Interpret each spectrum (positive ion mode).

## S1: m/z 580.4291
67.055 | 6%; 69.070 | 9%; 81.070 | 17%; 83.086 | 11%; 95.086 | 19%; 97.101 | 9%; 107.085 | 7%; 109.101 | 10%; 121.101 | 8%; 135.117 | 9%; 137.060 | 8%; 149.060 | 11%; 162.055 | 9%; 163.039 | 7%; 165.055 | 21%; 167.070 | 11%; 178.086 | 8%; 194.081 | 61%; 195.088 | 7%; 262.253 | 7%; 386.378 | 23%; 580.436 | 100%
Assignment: Low-mass fragments fit 109.101 C8H13+, 107.085 C8H11+, 97.101 C7H13+, 95.086 C7H11+, 83.086 C6H11+, 81.070 C6H9+, 69.070 C5H9+, 67.055 C5H7+. Candidate ion formulas, none certain: C30H63NO7P+, score 0.11. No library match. It comes off at 6.9 min.

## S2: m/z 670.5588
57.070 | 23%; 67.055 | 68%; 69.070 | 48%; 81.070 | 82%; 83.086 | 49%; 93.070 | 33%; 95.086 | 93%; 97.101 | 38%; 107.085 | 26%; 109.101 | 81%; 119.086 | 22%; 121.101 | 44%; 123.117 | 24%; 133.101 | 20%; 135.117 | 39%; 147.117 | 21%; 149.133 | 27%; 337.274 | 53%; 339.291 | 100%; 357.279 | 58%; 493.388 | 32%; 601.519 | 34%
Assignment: Tentative composition C39H76NO7+. It comes off at 6.8 min.
Peak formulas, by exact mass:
- 57.070: C4H9+
- 67.055: C5H7+
- 69.070: C5H9+
- 81.070: C6H9+
- 83.086: C6H11+
- 93.070: C7H9+
- 95.086: C7H11+
- 97.101: C7H13+
- 107.085: C8H11+
- 109.101: C8H13+
- 119.086: C9H11+
- 123.117: C9H15+
- 147.117: C11H15+
- 149.133: C11H17+
- 337.274: C21H37O3+
- 339.291: C21H39O3+
- 357.279: C24H37O2+

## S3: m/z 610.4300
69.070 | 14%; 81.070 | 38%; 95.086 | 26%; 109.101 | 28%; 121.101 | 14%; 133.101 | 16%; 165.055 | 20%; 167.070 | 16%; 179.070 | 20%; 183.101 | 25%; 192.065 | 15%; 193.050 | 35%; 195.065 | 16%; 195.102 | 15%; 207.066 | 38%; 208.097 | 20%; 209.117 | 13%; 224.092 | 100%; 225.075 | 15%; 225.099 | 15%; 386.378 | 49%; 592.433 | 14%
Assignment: Low-mass fragments fit 109.101 C8H13+, 95.086 C7H11+, 81.070 C6H9+, 69.070 C5H9+. Candidate ion formulas, none certain: C34H60NO8+, score 0.43. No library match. It comes off at 6.9 min.

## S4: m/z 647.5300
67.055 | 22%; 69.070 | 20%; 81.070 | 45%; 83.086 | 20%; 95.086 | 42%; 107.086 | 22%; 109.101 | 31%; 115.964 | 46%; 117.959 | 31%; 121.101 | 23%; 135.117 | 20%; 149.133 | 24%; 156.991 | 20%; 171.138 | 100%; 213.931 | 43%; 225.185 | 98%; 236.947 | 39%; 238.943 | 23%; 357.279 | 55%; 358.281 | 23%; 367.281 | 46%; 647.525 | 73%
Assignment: Low-mass fragments fit 149.133 C11H17+, 109.101 C8H13+, 107.086 C8H11+, 95.086 C7H11+, 83.086 C6H11+, 81.070 C6H9+, 69.070 C5H9+, 67.055 C5H7+. Formula: undetermined. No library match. It comes off at 6.8 min.

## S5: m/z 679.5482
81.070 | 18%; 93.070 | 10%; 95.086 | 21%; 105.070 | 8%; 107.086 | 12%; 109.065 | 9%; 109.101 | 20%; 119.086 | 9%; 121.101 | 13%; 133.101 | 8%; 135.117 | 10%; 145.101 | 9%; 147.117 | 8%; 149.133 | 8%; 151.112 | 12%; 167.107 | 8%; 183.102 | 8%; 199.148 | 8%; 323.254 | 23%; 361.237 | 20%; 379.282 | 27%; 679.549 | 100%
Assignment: Low-mass fragments fit 149.133 C11H17+, 147.117 C11H15+, 145.101 C11H13+, 119.086 C9H11+, 109.101 C8H13+, 107.086 C8H11+, 105.070 C8H9+, 95.086 C7H11+, 93.070 C7H9+, 81.070 C6H9+. Formula: undetermined. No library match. It comes off at 6.8 min.

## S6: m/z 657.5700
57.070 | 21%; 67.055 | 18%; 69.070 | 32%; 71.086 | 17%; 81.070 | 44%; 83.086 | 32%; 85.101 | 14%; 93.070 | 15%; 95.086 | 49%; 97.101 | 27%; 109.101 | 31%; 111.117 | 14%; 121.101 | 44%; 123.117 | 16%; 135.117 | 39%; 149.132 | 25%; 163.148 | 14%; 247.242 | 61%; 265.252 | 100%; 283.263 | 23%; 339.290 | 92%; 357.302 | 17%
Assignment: Low-mass fragments fit 163.148 C12H19+, 149.132 C11H17+, 123.117 C9H15+, 111.117 C8H15+, 109.101 C8H13+, 97.101 C7H13+, 95.086 C7H11+, 93.070 C7H9+, 85.101 C6H13+, 83.086 C6H11+, 81.070 C6H9+, 71.086 C5H11+, 69.070 C5H9+, 67.055 C5H7+, 57.070 C4H9+. Candidate ion formulas, none certain: C39H77O7+, score 0.24. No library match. It comes off at 6.8 min.

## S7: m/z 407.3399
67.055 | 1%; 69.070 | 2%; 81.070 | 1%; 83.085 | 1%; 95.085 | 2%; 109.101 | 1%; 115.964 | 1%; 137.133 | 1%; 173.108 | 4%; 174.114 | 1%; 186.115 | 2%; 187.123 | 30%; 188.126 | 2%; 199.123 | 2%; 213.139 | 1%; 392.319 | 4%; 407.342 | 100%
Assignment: Low-mass fragments fit 95.085 C7H11+, 69.070 C5H9+. Candidate ion formulas, none certain: C28H43N2+, score 0.23. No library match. It comes off at 6.8 min.

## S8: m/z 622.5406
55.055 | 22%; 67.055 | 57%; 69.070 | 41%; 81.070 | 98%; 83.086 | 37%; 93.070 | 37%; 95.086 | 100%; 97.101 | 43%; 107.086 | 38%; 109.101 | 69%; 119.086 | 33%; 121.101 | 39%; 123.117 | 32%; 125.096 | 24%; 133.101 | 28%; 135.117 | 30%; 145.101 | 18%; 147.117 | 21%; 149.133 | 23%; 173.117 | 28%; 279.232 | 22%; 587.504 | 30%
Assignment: Tentative composition C38H72NO5+. It comes off at 6.9 min.
Peak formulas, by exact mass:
- 55.055: C4H7+
- 67.055: C5H7+
- 69.070: C5H9+
- 81.070: C6H9+
- 83.086: C6H11+
- 93.070: C7H9+
- 95.086: C7H11+
- 97.101: C7H13+
- 107.086: C8H11+
- 109.101: C8H13+
- 119.086: C9H11+
- 123.117: C9H15+
- 125.096: C8H13O+
- 145.101: C11H13+
- 147.117: C11H15+
- 149.133: C11H17+
- 173.117: C9H17O3+
- 279.232: C18H31O2+
- 587.504: C38H67O4+ loss of H2O + NH3

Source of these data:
Species: Homo sapiens
MS platform: Q Exactive
Clinical group: healthy
Extract: ethanol-water (9:1)
Material: feces
Method: C18 positive ESI, Q Exactive
Title: Amerindians UrbanizationGradient
Tags: feces, urine, skin, urban
